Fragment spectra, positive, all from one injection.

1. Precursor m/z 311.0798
92.0492:91 C6H6N+ (piece *c1ccc(N)cc1)
108.0441:418 C6H6NO+
109.0459:32
127.0487:45 C5H7N2O2+
141.0512:61
154.0598:121 C6H8N3O2+ (piece *Nc1cc(OC)nc(OC)n1)
155.0667:53
156.0101:237 C6H6NO2S+ (piece *S(=O)(=O)c1ccc(N)cc1)
156.0759:1000 C6H10N3O2+ (piece *Nc1cc(OC)nc(OC)n1)
157.0131:22
157.0494:25
157.0788:73
173.0579:123
218.0230:74 C6H8N3O4S+ (piece *S(=O)(=O)Nc1cc(OC)nc(OC)n1)
230.0799:55
236.0324:22
245.1024:99 C12H13N4O2+ (loss of H2O2S)
311.0819:89 C12H15N4O4S+ precursor
Annotation: [M+H]+ of C12H14N4O4S, probably Sulfadimethoxine, COc1cc(NS(=O)(=O)c2ccc(N)cc2)nc(OC)n1. Likely class: Benzene and substituted derivatives. Estimated probability 0.79. Elutes at 229 s.
Candidates for C12H14N4O4S [M+H]+, with the chance of each: Sulfadimethoxine, COc1cc(NS(=O)(=O)c2ccc(N)cc2)nc(OC)n1, p=79%; sulphamoprine, COc1cc(OC)nc(NS(=O)(=O)c2ccc(N)cc2)n1, p=9%; Sulfadoxine, COc1ncnc(NS(=O)(=O)c2ccc(N)cc2)c1OC, p=5%; something else, p=7%

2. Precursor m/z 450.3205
133.1000:238 C10H13+
147.1154:283 C11H15+
158.0786:201
159.1167:250 C12H15+
161.1311:276 C12H17+
187.1477:223 C14H19+
201.1641:309
211.1472:304 C16H19+
213.1637:259 C16H21+
215.1790:503 C16H23+
225.1636:223 C17H21+
229.1581:374 C16H21O+
229.1940:209 C17H25+
321.2570:481 C24H33+
339.2681:1000 C24H35O+
340.2682:210
414.2994:972 C26H40NO3+ (loss of 2 H2O)
415.3048:278
Annotation: [M+H]+ of C26H43NO5, probably Glycoursodeoxycholic acid, CC(CCC(=O)NCC(=O)O)C1CCC2C3C(O)CC4CC(O)CCC4(C)C3CCC12C. Likely class: Steroids and steroid derivatives. Estimated probability 0.82. Elutes at 323 s.
Candidates for C26H43NO5 [M+H]+, with the chance of each: Glycoursodeoxycholic acid, CC(CCC(=O)NCC(=O)O)C1CCC2C3C(O)CC4CC(O)CCC4(C)C3CCC12C, p=82%; glycodeoxycholic acid, CC(CCC(=O)NCC(=O)O)C1CCC2C3CCC4CC(O)CCC4(C)C3CC(O)C12C, p=3%; something else, p=15%

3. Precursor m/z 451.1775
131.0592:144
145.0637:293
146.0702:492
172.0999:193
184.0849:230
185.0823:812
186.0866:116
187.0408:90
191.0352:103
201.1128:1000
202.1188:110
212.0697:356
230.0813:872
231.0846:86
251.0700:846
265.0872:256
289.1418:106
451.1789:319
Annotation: Low-mass fragments fit 146.0702 C8H8N3+, 131.0592 C8H7N2+. No formula scored well. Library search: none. Elutes at 286 s.

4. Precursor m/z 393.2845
149.0232:51 C8H5O3+
208.1407:32
209.1255:86
218.1115:26
218.1306:23
275.1671:30
292.1989:159 C16H26N3O2+
293.1837:140 C16H25N2O3+
294.1971:39
295.2006:22
302.1842:239 C19H26O3+•
318.9892:21
373.9572:23
376.2017:45
376.2560:1000 C21H34N3O3+ (loss of NH3)
377.2614:199
378.2629:36
Annotation: Tentatively CC(C)(C)C(=O)Nc1cc(NC(=O)C(C)(C)C)cc(NC(=O)C(C)(C)C)c1 (C21H33N3O3, [M+NH4]+). Likely class: Benzene and substituted derivatives. Estimated probability 0.66. Elutes at 330 s.
Candidates for C21H33N3O3 [M+NH4]+, with the chance of each: CC(C)(C)C(=O)Nc1cc(NC(=O)C(C)(C)C)cc(NC(=O)C(C)(C)C)c1, p=66%; N-[3,5-bis(2-methylbutanoylamino)phenyl]-2-methylbutanamide, CCC(C)C(=O)Nc1cc(NC(=O)C(C)CC)cc(NC(=O)C(C)CC)c1, p=5%; something else, p=29%

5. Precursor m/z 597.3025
95.0840:69 C7H11+
98.9833:173 H4O4P+
107.0879:98
109.0974:42
119.0826:92
120.0846:45
133.0860:45 C6H13O3+
155.0096:160 C3H8O5P+
173.0169:48
184.0695:64
245.2238:49 C18H29+
261.0423:97
263.2386:43
335.0675:41
337.2275:41
337.2717:1000 C21H37O3+
338.2796:272
503.1430:44
Annotation: A weak lead: LPI 18:2, C27H49O12P, [M+H]+. Estimated probability 0.64. Elutes at 366 s.

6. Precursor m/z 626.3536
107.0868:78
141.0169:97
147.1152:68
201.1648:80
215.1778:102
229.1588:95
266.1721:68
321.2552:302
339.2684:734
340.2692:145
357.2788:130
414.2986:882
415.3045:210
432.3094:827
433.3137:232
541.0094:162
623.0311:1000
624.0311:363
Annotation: Likely formula C32H51NO11 ([M+H]+, ion C32H52NO11+). Elutes at 291 s.

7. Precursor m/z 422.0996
230.0385:17
242.0392:14
258.0311:241 C14H9ClNO2+
259.0363:31
259.9959:10
260.0277:69
286.0262:1000 C15H9ClNO3+
287.0284:154
288.0221:293
289.0206:22
295.1435:15
306.0302:10
318.0520:116 C16H13ClNO4+
319.0569:18
320.0487:26
Annotation: [M+H]+ of C20H20ClNO7, probably O-Des[2-aminoethyl]-O-carboxymethyl dehydroamlodipine, CCOC(=O)c1c(COCC(=O)O)nc(C)c(C(=O)OC)c1-c1ccccc1Cl. Likely class: Benzene and substituted derivatives. Estimated probability 0.88. Elutes at 302 s.
Candidates for C20H20ClNO7 [M+H]+, with the chance of each: O-Des[2-aminoethyl]-O-carboxymethyl dehydroamlodipine, CCOC(=O)c1c(COCC(=O)O)nc(C)c(C(=O)OC)c1-c1ccccc1Cl, p=88%; something else, p=12%

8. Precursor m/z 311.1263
91.0517:61
105.0704:141
107.0486:122 C7H7O+
121.0274:139 C7H5O2+
131.0493:46
131.0829:65
155.0838:33
163.0372:98 C9H7O3+ (piece *c1c(O)c2ccccc2oc1=O)
175.0380:1000 C10H7O3+
176.0410:96
183.0807:91
189.0568:188
190.0550:36
191.0330:147 C10H7O4+
215.0706:83
223.0730:60 C15H11O2+ (loss of C4H8O2)
251.0691:560 C16H11O3+ (piece *C(c1ccccc1)c1c(O)c2ccccc2oc1=O)
252.0729:103
Annotation: [M+H]+ of C19H18O4, probably S,R-Warfarin alcohol, CC(O)CC(c1ccccc1)c1c(O)c2ccccc2oc1=O. Likely class: Coumarins and derivatives. Estimated probability 0.82. Elutes at 305 s.
Candidates for C19H18O4 [M+H]+, with the chance of each: S,R-Warfarin alcohol, CC(O)CC(c1ccccc1)c1c(O)c2ccccc2oc1=O, p=82%; something else, p=18%

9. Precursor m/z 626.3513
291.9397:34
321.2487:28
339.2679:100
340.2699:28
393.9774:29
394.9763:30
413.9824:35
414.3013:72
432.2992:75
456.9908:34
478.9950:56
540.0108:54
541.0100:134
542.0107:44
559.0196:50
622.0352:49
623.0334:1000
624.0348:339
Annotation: Composition C32H52NO11+; not identified further. Some main peaks are unassigned, so the spectrum may be mixed. Elutes at 292 s.

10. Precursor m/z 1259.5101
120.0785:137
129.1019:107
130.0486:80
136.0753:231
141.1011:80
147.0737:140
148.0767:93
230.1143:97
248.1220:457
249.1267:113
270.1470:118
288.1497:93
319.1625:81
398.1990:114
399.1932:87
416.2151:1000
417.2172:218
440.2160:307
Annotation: Low-mass fragments fit 136.0753 C8H10NO+, 130.0486 C5H8NO3+, 129.1019 C6H13N2O+. No formula scored well. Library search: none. Elutes at 340 s.

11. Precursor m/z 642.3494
141.0176:145 C6H5O4+
158.0817:117
213.1632:59 C16H21+
227.1775:84 C17H23+
243.1760:61
319.2431:228
337.2534:613
338.2491:111
355.2609:242 C24H35O2+
356.2637:66
400.2874:268
401.2841:86
412.2300:100 C21H34NO7+
412.2824:1000 C26H38NO3+
413.2860:340
430.2947:936 C26H40NO4+
431.2958:315
448.3040:89 C26H42NO5+
Annotation: Tentatively CC(CCC(=O)NCC(=O)O)C1CCC2C3C(O)CC4CC(OC5OC(C(=O)O)C(O)C(O)C5O)CCC4(C)C3CC(O)C12C or a related isomer (C32H51NO12, [M+H]+). Likely class: Steroids and steroid derivatives. Estimated probability 0.52. Elutes at 262 s.
Candidates for C32H51NO12 [M+H]+, with the chance of each: CC(CCC(=O)NCC(=O)O)C1CCC2C3C(O)CC4CC(OC5OC(C(=O)O)C(O)C(O)C5O)CCC4(C)C3CC(O)C12C, p=39%; CC(CCC(=O)NCC(=O)O)C1CCC2C3C(O)CC4CC(O)CCC4(C)C3CC(OC3OC(C(=O)O)C(O)C(O)C3O)C12C (in silico), p=4%; CC(CCC(=O)NCC(=O)O)C1CCC2C3CCC4CC(OC5OC(C(=O)O)C(O)C(O)C5O)CC(O)C4(C)C3CC(O)C12C, p=4%; something else, p=53%

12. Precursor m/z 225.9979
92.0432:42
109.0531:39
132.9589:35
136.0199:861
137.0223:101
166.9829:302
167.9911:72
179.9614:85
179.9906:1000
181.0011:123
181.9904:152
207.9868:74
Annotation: Best ion formula, uncertain: C9H8NO2S2+. This spectrum alone may not be enough to confirm it. Elutes at 252 s.

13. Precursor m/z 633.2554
190.0851:63 C11H12NO2+
205.0959:86 C11H13N2O2+
229.0951:40
255.1125:94 C15H15N2O2+
271.1442:38
283.1096:41 C21H15O+
285.1247:40 C21H17O+
286.1306:75 C19H16N3+
299.1378:1000 C17H19N2O3+
300.1417:228
301.1187:93
317.1109:47 C16H17N2O5+
326.1252:39
327.1345:106
399.1548:39
427.1515:146 C27H23O5+
429.1638:118 C22H25N2O7+
633.2571:295 C33H37N4O9+ precursor
Annotation: Best ion formula, uncertain: C33H37N4O9+. Estimated probability 0.66. Elutes at 314 s.

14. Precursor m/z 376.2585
125.0716:54
126.0557:59
208.1420:152 C11H18N3O+
209.1277:504 C11H17N2O2+
210.1291:89
218.1274:214 C12H16N3O+
219.1114:89 C12H15N2O2+
262.2503:63 C18H32N+
274.1862:43
275.1754:268 C16H23N2O2+
292.1613:40
292.1997:563 C16H26N3O2+ (loss of C5H8O)
293.1843:245 C16H25N2O3+ (loss of C5H9N)
294.2013:51
302.1855:557 C17H24N3O2+ (loss of C4H10O)
303.1877:91
358.2446:47 C21H32N3O2+ (loss of H2O)
376.2567:1000 C21H34N3O3+ precursor
Annotation: Tentatively CC(C)(C)C(=O)Nc1cc(NC(=O)C(C)(C)C)cc(NC(=O)C(C)(C)C)c1 (C21H33N3O3, [M+H]+). Likely class: Benzene and substituted derivatives. Estimated probability 0.70. Elutes at 330 s.
Candidates for C21H33N3O3 [M+H]+, with the chance of each: CC(C)(C)C(=O)Nc1cc(NC(=O)C(C)(C)C)cc(NC(=O)C(C)(C)C)c1, p=70%; something else, p=30%

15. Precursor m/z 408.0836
148.0891:19
200.0340:26
201.0477:18
218.9097:20
228.0674:37
230.0367:31
251.0266:16
258.0300:349 C14H9ClNO2+
259.0338:33
260.0231:54
286.0257:1000 C15H9ClNO3+
287.0292:123
288.0227:234
289.0263:35
304.0363:178 C15H11ClNO4+
305.0448:31
306.0316:27
362.0414:35
Annotation: Likely formula C19H18ClNO7 ([M+H]+, ion C19H19ClNO7+). Likely class: Benzene and substituted derivatives. Estimated probability 0.86. Elutes at 230 s.
Candidates for C19H18ClNO7 [M+H]+, with the chance of each: CCOC(=O)c1c(COCC(=O)O)nc(C)c(C(=O)O)c1-c1ccccc1Cl, p=50%; something else, p=50%

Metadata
Organism or sample type: Homo sapiens
Mass spectrometer: maXis
Study design: Plasma from patients with Staphylococcus aureus infection was profiled by untargeted LC-MS/MS to find infection biomarkers.
Material: plasma
Data set: S aureus infection biomarkers
Accession: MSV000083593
